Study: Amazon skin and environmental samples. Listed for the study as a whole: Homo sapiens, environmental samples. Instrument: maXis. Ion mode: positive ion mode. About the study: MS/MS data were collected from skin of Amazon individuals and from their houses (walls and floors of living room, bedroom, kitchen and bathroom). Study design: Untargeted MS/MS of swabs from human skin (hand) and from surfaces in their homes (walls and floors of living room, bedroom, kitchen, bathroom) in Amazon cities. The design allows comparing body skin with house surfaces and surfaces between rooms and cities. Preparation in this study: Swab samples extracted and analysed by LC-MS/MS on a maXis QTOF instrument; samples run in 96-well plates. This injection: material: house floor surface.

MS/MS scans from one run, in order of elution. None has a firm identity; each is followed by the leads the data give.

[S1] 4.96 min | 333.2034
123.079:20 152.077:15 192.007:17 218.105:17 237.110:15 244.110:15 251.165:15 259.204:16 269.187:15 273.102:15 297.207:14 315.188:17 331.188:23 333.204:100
Ion formula probably C18H30NaO4+. Another ion of the same compound would help confirm this.

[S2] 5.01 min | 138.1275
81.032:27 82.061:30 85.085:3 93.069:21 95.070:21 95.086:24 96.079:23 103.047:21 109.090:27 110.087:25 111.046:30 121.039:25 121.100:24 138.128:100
Ion formula probably C9H16N+.

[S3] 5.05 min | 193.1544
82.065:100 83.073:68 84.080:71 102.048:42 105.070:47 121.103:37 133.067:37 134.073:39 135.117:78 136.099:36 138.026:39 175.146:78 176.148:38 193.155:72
No formula scored well. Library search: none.
